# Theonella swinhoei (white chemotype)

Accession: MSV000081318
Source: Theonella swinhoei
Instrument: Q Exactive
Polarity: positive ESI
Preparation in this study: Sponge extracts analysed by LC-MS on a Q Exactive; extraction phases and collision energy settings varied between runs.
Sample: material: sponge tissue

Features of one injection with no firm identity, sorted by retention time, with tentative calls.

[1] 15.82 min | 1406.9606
INTENSE (> 40 %): 123.0807 [C8H11O+]; 223.1690; 263.2003
MODERATE (10–40 %): 97.0653 [C6H9O+]; 107.0859 [C8H11+]; 109.1014 [C8H13+]; 119.0857 [C9H11+]; 121.1013 [C9H13+]; 125.0962 [C8H13O+]; 129.0913 [C7H13O2+]; 133.1011 [C10H13+]; 135.1169 [C10H15+]; 145.1010 [C11H13+]; 147.1169 [C11H15+]; 149.1325 [C11H17+]; 155.1065 [C9H15O2+]; 159.1167 [C12H15+]; 161.1325 [C12H17+]; 163.1114; 175.1481 [C13H19+]; 183.1384 [C11H19O2+]; 187.1115 [C13H15O+]; 187.1477; 191.1427; 205.1586 [C14H21O+]; 245.1901 [C17H25O+]; 267.2320 [C17H31O2+]; 289.2158
Ion formula probably C78H136NO20+.

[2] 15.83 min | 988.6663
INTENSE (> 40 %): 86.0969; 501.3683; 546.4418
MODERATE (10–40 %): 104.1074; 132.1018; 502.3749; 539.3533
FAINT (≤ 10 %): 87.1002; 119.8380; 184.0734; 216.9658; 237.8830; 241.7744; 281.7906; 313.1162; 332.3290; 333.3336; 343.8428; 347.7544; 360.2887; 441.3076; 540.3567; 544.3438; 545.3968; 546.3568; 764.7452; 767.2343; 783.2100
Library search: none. Formula: undetermined. Small ions: 104.1074 C5H14NO+, 86.0969 C5H12N+.

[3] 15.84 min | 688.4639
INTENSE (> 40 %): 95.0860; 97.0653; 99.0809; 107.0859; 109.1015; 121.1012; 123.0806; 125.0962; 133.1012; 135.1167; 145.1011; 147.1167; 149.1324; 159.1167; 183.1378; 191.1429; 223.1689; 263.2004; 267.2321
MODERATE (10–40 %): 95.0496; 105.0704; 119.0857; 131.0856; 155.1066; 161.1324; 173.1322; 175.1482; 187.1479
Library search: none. Formula: undetermined. Small ions: 161.1324 C12H17+, 149.1324 C11H17+, 147.1167 C11H15+, 145.1011 C11H13+, 135.1167 C10H15+, 133.1012 C10H13+, 131.0856 C10H11+, 121.1012 C9H13+, 119.0857 C9H11+, 109.1015 C8H13+, 107.0859 C8H11+, 105.0704 C8H9+, 99.0809 C6H11O+, 97.0653 C6H9O+, 95.0860 C7H11+, 95.0496 C6H7O+.

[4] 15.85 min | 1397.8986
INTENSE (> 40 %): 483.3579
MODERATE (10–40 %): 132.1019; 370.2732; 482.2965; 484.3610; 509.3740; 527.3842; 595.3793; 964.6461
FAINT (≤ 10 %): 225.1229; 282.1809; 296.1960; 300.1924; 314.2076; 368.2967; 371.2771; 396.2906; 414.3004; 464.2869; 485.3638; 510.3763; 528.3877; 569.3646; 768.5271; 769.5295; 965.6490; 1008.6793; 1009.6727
Ion formula probably C77H130NaO20+. A better scan would help confirm this.

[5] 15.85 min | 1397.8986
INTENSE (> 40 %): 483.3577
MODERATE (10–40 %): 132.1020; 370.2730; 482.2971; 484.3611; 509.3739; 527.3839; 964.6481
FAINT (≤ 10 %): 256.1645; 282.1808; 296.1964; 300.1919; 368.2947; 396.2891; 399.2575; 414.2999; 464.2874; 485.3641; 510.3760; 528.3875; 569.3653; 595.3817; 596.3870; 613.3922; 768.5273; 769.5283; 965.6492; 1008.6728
Ion formula probably C77H130NaO20+. A better scan would help confirm this.

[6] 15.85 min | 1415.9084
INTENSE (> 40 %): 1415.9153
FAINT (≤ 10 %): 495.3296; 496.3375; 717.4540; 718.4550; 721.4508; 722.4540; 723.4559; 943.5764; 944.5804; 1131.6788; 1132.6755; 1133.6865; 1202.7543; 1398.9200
Ion formula probably C77H132NaO21+. This ion alone may not settle the call.

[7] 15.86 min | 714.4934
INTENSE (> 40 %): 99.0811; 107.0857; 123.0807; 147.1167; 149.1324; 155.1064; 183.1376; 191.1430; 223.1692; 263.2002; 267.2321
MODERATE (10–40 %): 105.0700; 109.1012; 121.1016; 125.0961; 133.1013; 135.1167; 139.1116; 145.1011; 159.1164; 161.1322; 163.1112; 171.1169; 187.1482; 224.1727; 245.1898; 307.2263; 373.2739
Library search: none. Formula: undetermined. Small ions: 171.1169 C13H15+, 149.1324 C11H17+, 145.1011 C11H13+, 135.1167 C10H15+, 133.1013 C10H13+, 123.0807 C8H11O+, 121.1016 C9H13+, 109.1012 C8H13+, 107.0857 C8H11+, 105.0700 C8H9+, 99.0811 C6H11O+.

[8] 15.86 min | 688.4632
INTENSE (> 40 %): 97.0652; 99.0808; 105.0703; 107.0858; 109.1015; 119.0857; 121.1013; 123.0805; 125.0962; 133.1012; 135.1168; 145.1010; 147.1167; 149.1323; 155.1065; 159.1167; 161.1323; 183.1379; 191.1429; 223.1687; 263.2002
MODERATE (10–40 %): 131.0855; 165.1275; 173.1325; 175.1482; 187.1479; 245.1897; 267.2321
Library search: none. Formula: undetermined. Small ions: 173.1325 C13H17+, 135.1168 C10H15+, 133.1012 C10H13+, 131.0855 C10H11+, 121.1013 C9H13+, 119.0857 C9H11+, 109.1015 C8H13+, 107.0858 C8H11+, 105.0703 C8H9+, 99.0808 C6H11O+, 97.0652 C6H9O+.

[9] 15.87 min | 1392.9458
INTENSE (> 40 %): 123.0805 [C8H11O+]; 223.1689; 263.2004
MODERATE (10–40 %): 97.0652 [C6H9O+]; 99.0808 [C6H11O+]; 105.0702 [C8H9+]; 107.0858 [C8H11+]; 109.1014 [C8H13+]; 119.0856 [C9H11+]; 121.1013 [C9H13+]; 125.0961 [C8H13O+]; 133.1012 [C10H13+]; 135.1167 [C10H15+]; 145.1011 [C11H13+]; 147.1167 [C11H15+]; 149.1324 [C11H17+]; 155.1065 [C9H15O2+]; 159.1168 [C12H15+]; 161.1324 [C12H17+]; 163.1116 [C11H15O+]; 173.1323 [C13H17+]; 183.1377 [C11H19O2+]; 187.1478; 191.1429 [C13H19O+]; 205.1585 [C14H21O+]; 224.1722; 245.1897; 267.2316
Ion formula probably C77H134NO20+.

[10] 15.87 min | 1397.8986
INTENSE (> 40 %): 1397.9041 [C77H130NaO20+ (precursor)]
FAINT (≤ 10 %): 97.0651 [C6H9O+]; 107.0858 [C8H11+]; 109.1013 [C8H13+]; 123.0805 [C8H11O+]; 125.0960 [C8H13O+]; 145.1013 [C11H13+]; 147.1168 [C11H15+]; 155.1064 [C9H15O2+]; 159.1165 [C12H15+]; 183.1380 [C11H19O2+]; 223.1687 [C12H24NaO2+]; 224.1718; 263.2000 [C15H28NaO2+]; 264.2037; 481.3117; 495.3282 [C35H43O2+]; 703.4373; 704.4399; 717.4526; 718.4563; 925.5667 [C51H82NaO13+]; 1113.6703 [C60H98NaO17+]; 1114.6726 [C58H98O20+•]; 1115.6737; 1175.7760 [C62H111O20+]; 1176.7738; 1183.7511
Ion formula probably C77H130NaO20+. A better scan would help confirm this.

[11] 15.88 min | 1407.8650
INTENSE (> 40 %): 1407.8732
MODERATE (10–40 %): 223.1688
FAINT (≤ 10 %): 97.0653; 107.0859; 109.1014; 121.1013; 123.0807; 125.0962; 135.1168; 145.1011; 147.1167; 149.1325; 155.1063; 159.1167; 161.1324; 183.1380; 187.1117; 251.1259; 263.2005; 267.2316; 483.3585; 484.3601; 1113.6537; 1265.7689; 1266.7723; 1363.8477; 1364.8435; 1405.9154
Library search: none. Formula: undetermined. Small ions: 161.1324 C12H17+, 149.1325 C11H17+, 145.1011 C11H13+, 135.1168 C10H15+, 123.0807 C8H11O+, 121.1013 C9H13+, 109.1014 C8H13+, 107.0859 C8H11+, 97.0653 C6H9O+.

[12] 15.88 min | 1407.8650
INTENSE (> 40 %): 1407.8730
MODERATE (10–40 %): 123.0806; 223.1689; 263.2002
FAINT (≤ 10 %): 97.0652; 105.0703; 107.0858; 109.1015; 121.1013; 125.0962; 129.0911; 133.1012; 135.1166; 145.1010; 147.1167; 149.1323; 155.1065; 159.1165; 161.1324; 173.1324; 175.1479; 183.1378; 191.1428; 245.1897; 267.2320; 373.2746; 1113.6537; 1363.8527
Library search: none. Formula: undetermined. Small ions: 173.1324 C13H17+, 161.1324 C12H17+, 147.1167 C11H15+, 133.1012 C10H13+, 121.1013 C9H13+, 109.1015 C8H13+, 107.0858 C8H11+, 105.0703 C8H9+, 97.0652 C6H9O+.

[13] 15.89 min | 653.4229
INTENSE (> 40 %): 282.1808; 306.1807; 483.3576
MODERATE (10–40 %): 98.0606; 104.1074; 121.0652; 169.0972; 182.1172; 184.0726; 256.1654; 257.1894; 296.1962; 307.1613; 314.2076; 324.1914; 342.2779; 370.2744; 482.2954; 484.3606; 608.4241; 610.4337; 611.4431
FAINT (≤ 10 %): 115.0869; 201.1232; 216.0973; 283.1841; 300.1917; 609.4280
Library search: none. Formula: undetermined. Small ions: 121.0652 C8H9O+, 115.0869 C5H11N2O+, 104.1074 C5H14NO+, 98.0606 C5H8NO+.

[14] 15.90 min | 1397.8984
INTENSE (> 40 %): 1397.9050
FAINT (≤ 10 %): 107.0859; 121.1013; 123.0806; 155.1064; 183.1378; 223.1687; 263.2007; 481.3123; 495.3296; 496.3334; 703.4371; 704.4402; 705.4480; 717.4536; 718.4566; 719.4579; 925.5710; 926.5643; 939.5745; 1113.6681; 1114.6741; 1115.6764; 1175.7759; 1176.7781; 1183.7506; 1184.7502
Likely formula C77H130O20 ([M+Na]+, ion C77H130NaO20+).

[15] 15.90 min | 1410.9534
INTENSE (> 40 %): 223.1689; 1408.8750
MODERATE (10–40 %): 105.0702 [C8H9+]; 107.0858 [C8H11+]; 109.1015 [C8H13+]; 119.0857 [C9H11+]; 121.1013 [C9H13+]; 123.0805 [C8H11O+]; 125.0963 [C8H13O+]; 133.1012 [C10H13+]; 135.1167 [C10H15+]; 145.1011 [C11H13+]; 147.1167 [C11H15+]; 149.1323 [C11H17+]; 155.1064 [C9H15O2+]; 159.1167 [C12H15+]; 161.1323 [C12H17+]; 163.1115 [C11H15O+]; 173.1324 [C13H17+]; 175.1480 [C13H19+]; 183.1384 [C11H19O2+]; 191.1428; 245.1899 [C17H25O+]; 263.2001; 267.2319 [C17H31O2+]; 307.2270 [C19H31O3+]; 373.2736 [C24H37O3+]; 1407.8795
Ion formula probably C77H136NO21+. This ion alone may not settle the call.

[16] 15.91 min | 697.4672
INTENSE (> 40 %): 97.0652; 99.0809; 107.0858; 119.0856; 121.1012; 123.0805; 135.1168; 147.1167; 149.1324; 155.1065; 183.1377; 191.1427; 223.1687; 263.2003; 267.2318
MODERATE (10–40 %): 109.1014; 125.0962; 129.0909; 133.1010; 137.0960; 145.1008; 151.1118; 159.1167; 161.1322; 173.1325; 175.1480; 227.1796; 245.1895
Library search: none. Formula: undetermined. Small ions: 173.1325 C13H17+, 149.1324 C11H17+, 147.1167 C11H15+, 135.1168 C10H15+, 121.1012 C9H13+, 119.0856 C9H11+, 109.1014 C8H13+, 107.0858 C8H11+, 99.0809 C6H11O+, 97.0652 C6H9O+.

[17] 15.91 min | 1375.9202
INTENSE (> 40 %): 123.0805 [C8H11O+]; 223.1689; 263.2003
MODERATE (10–40 %): 95.0496 [C6H7O+]; 95.0860 [C7H11+]; 97.0652 [C6H9O+]; 99.0808 [C6H11O+]; 105.0702 [C8H9+]; 107.0858 [C8H11+]; 109.1015 [C8H13+]; 119.0856 [C9H11+]; 121.1012 [C9H13+]; 125.0962 [C8H13O+]; 133.1012 [C10H13+]; 135.1168 [C10H15+]; 145.1009 [C11H13+]; 147.1167 [C11H15+]; 149.1323 [C11H17+]; 155.1065 [C9H15O2+]; 159.1166 [C12H15+]; 161.1324 [C12H17+]; 175.1478; 183.1377 [C11H19O2+]; 187.1115; 187.1477; 191.1429 [C13H19O+]; 205.1583; 267.2318 [C17H31O2+]
Ion formula probably C77H131O20+.

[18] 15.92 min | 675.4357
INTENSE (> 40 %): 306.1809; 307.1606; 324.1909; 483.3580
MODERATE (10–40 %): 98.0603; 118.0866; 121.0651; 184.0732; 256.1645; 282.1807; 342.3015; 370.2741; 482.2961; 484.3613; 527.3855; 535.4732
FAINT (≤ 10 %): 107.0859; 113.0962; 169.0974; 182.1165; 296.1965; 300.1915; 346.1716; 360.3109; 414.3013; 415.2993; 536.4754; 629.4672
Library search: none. Formula: undetermined. Small ions: 121.0651 C8H9O+, 118.0866 C5H12NO2+, 107.0859 C8H11+, 98.0603 C5H8NO+.

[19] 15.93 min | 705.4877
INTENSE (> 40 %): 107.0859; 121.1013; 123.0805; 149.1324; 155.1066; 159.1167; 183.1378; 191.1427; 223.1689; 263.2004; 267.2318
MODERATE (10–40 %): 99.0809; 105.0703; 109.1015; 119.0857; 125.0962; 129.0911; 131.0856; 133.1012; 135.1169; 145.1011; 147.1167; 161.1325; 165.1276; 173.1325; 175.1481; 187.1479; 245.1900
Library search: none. Formula: undetermined. Small ions: 173.1325 C13H17+, 161.1325 C12H17+, 159.1167 C12H15+, 149.1324 C11H17+, 147.1167 C11H15+, 145.1011 C11H13+, 135.1169 C10H15+, 133.1012 C10H13+, 131.0856 C10H11+, 121.1013 C9H13+, 119.0857 C9H11+, 109.1015 C8H13+, 107.0859 C8H11+, 105.0703 C8H9+, 99.0809 C6H11O+.
